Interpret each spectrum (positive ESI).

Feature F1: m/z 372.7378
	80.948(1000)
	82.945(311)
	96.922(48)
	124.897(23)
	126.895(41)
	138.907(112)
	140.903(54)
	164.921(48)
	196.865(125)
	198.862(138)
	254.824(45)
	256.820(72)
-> Likely inorganic or metal-containing ion. Confidence 0.80. Retention 0.6 min.

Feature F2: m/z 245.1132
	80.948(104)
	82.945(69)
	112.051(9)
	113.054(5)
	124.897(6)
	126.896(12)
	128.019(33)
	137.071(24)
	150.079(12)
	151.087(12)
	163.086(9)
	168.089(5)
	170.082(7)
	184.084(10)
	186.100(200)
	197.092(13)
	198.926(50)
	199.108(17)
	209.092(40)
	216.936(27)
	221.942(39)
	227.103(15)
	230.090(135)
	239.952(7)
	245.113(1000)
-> Likely Palythine, COC1=C(NCC(=O)O)CC(O)(CO)CC1=N (C10H16N2O5, [M+H]+). Class: Carboxylic acids and derivatives. Confidence 0.75. Retention 0.6 min.
Possible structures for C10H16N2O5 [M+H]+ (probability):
Palythine, COC1=C(NCC(=O)O)CC(O)(CO)CC1=N (0.75)
other (0.25)
Peak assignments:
137.071: C7H9N2O+ (C3H8O4 lost)
151.087: C8H11N2O+ (C2H6O4 lost)
163.086: C9H11N2O+ (CH6O4 lost)
197.092: C9H13N2O3+ (CH4O2 lost)
199.108: C9H15N2O3+ (CH2O2 lost)
209.092: C10H13N2O3+ (2 H2O lost)
227.103: C10H15N2O4+ (H2O lost)
230.090: C9H14N2O5+•
245.113: C10H17N2O5+ precursor

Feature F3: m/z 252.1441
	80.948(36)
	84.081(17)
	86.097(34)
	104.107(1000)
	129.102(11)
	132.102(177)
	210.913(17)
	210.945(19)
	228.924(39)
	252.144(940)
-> C10H22NO6+; most likely C10H22NO6 as [M]+. No structure assigned. Confidence 0.79. Retention 0.6 min.
Possible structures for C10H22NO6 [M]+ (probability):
C[N+](C)(C)CCOC(=O)C(O)C(O)C(O)CO (in silico) (0.20)
other (0.80)
Peak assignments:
104.107: C5H14NO+ (C5H8O5 lost)
132.102: C6H14NO2+ (C4H8O4 lost)
252.144: C10H22NO6+ precursor

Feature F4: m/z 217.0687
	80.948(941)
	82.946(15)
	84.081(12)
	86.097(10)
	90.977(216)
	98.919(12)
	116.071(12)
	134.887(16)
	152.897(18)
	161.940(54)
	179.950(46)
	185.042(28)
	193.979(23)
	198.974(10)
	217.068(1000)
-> Likely inorganic or metal-containing ion. Confidence 0.80. Retention 0.6 min.

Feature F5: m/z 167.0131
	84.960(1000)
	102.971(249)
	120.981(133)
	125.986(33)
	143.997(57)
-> Likely inorganic or metal-containing ion. Confidence 0.80. Retention 0.7 min.

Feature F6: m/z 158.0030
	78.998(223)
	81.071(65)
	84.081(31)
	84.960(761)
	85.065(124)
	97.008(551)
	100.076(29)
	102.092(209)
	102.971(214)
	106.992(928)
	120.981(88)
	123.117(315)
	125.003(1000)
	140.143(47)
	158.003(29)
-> Likely calcium adduct ion: CaC6H4N3+. Confidence 0.67. Retention 0.7 min.

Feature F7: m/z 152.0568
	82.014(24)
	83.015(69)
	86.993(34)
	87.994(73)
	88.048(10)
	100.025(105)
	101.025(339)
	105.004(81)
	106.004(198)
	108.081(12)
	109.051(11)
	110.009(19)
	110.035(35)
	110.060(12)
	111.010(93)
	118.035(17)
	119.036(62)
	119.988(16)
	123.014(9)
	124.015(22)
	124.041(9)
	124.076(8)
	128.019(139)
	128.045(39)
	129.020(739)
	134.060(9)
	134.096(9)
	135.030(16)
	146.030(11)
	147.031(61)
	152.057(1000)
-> The ion is C5H6N5O+. Retention 0.7 min.

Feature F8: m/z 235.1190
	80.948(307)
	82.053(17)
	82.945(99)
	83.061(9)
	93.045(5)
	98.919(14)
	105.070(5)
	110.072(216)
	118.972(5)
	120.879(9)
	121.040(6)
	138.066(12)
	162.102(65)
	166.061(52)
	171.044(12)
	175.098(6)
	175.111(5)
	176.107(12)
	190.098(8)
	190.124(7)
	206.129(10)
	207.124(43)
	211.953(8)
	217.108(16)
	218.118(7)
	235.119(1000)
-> The ion is C11H15N4O2+. Retention 0.7 min.

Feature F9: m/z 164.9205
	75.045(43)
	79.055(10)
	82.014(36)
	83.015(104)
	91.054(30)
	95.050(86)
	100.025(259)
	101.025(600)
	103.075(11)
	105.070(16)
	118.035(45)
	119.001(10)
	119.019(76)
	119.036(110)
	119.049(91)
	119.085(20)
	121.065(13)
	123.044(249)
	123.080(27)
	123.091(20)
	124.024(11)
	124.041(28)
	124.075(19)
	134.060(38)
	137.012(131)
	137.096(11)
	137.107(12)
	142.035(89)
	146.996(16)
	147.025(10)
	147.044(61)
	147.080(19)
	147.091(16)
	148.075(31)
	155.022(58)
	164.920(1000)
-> Unknown. Retention 0.7 min.

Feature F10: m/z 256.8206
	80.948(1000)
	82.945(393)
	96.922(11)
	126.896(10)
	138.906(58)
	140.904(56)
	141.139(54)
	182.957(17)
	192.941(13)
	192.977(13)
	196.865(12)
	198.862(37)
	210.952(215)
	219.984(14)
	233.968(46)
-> Likely inorganic or metal-containing ion. Confidence 0.80. Retention 0.7 min.

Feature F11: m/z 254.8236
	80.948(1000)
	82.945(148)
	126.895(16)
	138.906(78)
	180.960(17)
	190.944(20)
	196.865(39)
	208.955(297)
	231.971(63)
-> Likely inorganic or metal-containing ion. Confidence 0.80. Retention 0.7 min.

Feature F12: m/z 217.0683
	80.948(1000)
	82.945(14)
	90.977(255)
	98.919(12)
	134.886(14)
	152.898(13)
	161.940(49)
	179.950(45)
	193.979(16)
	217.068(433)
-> Likely inorganic or metal-containing ion. Confidence 0.80. Retention 0.7 min.

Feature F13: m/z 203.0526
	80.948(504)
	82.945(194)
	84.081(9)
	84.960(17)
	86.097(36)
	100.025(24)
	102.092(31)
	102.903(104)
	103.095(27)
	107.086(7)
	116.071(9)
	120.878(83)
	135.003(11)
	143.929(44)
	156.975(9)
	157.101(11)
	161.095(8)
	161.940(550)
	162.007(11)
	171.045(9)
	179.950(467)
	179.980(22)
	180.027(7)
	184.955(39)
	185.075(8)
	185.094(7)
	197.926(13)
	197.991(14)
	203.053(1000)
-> Tentative composition C6H12NaO6+. This spectrum alone may not be enough to confirm it. Some main peaks are unassigned, so the spectrum may be mixed. Retention 0.7 min.

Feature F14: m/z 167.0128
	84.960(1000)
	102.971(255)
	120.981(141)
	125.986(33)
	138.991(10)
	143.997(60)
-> Likely inorganic or metal-containing ion. Confidence 0.80. Retention 0.8 min.

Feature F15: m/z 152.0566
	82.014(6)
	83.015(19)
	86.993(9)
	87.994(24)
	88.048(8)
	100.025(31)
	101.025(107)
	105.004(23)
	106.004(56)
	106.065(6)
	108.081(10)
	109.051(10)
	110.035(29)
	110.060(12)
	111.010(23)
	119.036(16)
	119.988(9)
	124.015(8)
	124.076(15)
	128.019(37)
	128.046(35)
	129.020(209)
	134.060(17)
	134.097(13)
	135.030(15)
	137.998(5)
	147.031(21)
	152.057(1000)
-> The ion is C5H6N5O+. Retention 0.8 min.

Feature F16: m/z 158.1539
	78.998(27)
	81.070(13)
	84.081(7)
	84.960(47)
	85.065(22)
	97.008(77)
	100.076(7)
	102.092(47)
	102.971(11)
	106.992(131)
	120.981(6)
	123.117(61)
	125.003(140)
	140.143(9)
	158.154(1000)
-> Tentative composition C9H20NO+. A better scan would help confirm this. Retention 0.8 min.

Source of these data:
Source given for the study: environmental samples
Mass spectrometer: Q Exactive
Preparation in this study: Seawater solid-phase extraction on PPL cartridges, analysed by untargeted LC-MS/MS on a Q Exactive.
Extract: PPL solid-phase extraction
Material: coastal sea water DOM
Dataset: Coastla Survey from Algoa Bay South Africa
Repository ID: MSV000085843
